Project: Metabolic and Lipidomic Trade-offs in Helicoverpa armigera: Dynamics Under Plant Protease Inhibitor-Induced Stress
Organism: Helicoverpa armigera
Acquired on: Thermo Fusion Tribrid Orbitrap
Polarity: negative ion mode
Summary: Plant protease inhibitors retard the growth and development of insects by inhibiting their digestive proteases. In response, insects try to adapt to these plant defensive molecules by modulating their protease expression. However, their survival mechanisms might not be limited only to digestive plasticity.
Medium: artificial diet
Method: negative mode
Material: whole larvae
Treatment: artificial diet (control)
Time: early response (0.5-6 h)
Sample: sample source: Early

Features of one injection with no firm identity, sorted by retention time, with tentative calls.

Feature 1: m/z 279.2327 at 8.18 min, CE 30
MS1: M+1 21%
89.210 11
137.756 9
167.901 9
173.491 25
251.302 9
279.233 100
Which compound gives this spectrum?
Best ion formula, uncertain: C18H31O2-. Possibly formed in the source.

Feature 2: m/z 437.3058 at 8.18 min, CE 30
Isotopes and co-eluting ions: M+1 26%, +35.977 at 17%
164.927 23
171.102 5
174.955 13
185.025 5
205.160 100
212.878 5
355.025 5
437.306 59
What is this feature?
Likely (2,4-ditert-butylphenyl) 3,5-ditert-butyl-4-hydroxybenzoate, CC(C)(C)c1ccc(OC(=O)c2cc(C(C)(C)C)c(O)c(C(C)(C)C)c2)c(C(C)(C)C)c1 or a close isomer (C29H42O3, [M-H]-).
Assigned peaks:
437.306: C29H41O3- precursor
205.160: C14H21O-
171.102: C9H15O3-
Structure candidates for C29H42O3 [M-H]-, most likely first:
(2,4-ditert-butylphenyl) 3,5-ditert-butyl-4-hydroxybenzoate, CC(C)(C)c1ccc(OC(=O)c2cc(C(C)(C)C)c(O)c(C(C)(C)C)c2)c(C(C)(C)C)c1, p=0.48
something else, p=0.52

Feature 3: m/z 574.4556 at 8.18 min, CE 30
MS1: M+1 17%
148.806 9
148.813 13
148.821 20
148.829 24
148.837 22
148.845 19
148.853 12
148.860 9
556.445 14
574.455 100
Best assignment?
Best ion formula, uncertain: C36H61O5-. The selected precursor is its M+1 isotope peak.

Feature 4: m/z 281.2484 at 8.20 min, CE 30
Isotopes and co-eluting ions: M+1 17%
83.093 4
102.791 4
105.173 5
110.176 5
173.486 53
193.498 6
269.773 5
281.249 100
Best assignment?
The ion is C18H33O2-. A better scan would help confirm this.

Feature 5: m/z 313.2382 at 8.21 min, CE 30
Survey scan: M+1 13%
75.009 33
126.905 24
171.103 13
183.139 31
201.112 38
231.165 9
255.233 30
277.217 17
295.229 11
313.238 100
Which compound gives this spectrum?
The ion is C18H33O4-. Class: Fatty Acyls. A better scan would help confirm this.
Assigned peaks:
313.238: C18H33O4- precursor
295.229: C18H31O3- loss of H2O
277.217: C18H29O2- loss of 2 H2O
255.233: C16H31O2- loss of C2H2O2
201.112: C10H17O4-
183.139: C11H19O2-
171.103: C9H15O3-
75.009: C2H3O3-

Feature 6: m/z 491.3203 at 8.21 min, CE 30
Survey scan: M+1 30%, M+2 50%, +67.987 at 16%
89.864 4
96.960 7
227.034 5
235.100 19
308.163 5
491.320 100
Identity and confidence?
Best ion formula, uncertain: C29H47O4S-. A better scan would help confirm this.
Assigned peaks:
491.320: C29H47O4S- precursor
235.100: C10H19O4S-
96.960: HO4S-
Structure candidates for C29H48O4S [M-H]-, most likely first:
CCC(C=CC(C)C1CCC2C3CC=C4CC(OS(=O)(=O)O)CCC4(C)C3CCC12C)C(C)C, p=0.29
Hymenosulfate, CC(=CC(C)C1CCC2C3CC=C4CC(OS(=O)(=O)O)CCC4(C)C3CCC12C)C(C)C(C)C, p=0.06
C=C(C)C(C)C(C)CC(C)C1CCC2C3CC=C4CC(OS(=O)(=O)O)CCC4(C)C3CCC12C, p=0.06
something else, p=0.59

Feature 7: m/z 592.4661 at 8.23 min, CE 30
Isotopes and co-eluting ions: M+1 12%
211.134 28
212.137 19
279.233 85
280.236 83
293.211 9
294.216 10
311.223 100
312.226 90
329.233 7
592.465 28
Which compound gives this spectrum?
The ion is C36H63O6-. Class: Fatty Acyls. The selected precursor is its M+1 isotope peak.

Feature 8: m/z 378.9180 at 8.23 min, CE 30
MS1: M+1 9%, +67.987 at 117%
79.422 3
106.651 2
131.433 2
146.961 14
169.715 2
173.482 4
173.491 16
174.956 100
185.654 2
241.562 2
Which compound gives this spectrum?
Reads as inorganic or metal-containing ion. A better scan would help confirm this.

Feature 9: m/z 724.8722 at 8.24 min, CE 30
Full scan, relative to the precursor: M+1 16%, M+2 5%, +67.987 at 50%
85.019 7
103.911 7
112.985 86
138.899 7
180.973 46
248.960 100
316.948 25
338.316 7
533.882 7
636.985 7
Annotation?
Probably not a sample metabolite as such: salt cluster ion, C11H7O18F6Na8-.

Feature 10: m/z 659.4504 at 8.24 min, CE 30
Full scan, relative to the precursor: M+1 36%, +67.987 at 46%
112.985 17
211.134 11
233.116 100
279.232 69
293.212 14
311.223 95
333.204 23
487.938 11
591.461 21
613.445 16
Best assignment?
Best ion formula, uncertain: C37H64NaO8-. Another ion of the same compound would help confirm this.
Assigned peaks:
613.445: C36H62NaO6- loss of CH2O2
333.204: C18H30NaO4-
311.223: C18H31O4-
293.212: C18H29O3-
279.232: C18H31O2-
233.116: C12H18NaO3-
211.134: C12H19O3-
112.985: C2H2NaO4-

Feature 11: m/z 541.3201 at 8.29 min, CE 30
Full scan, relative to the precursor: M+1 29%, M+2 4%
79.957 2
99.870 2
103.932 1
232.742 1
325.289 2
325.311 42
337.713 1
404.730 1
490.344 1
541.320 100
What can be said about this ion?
Formula candidates: C29H49O7S- (56% of fragment height). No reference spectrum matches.

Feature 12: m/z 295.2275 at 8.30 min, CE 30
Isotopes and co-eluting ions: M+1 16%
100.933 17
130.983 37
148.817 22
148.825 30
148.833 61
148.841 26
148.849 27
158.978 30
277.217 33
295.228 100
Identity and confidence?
The ion is C18H31O3-. Possibly formed in the source. Some main peaks are unassigned, so the spectrum may be mixed.

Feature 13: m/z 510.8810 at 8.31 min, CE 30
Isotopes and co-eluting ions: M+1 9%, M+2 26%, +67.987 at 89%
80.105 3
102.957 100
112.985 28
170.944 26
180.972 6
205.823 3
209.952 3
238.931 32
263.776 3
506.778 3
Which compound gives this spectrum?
Reads as inorganic or metal-containing ion.

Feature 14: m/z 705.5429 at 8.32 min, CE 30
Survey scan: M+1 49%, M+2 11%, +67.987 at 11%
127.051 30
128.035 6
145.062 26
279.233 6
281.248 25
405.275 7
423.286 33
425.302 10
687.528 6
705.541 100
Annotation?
Best ion formula, uncertain: C41H73N2O7-.
Assigned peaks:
705.541: C41H73N2O7- precursor
687.528: C41H71N2O6- loss of H2O
425.302: C23H41N2O5-
423.286: C23H39N2O5-
405.275: C23H37N2O4-
281.248: C18H33O2-
279.233: C18H31O2-
145.062: C5H9N2O3-
128.035: C5H6NO3-
127.051: C5H7N2O2-

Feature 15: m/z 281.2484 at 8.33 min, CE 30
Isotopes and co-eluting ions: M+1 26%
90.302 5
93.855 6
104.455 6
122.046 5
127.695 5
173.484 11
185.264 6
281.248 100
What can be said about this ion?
Best ion formula, uncertain: C18H33O2-. A better scan would help confirm this.
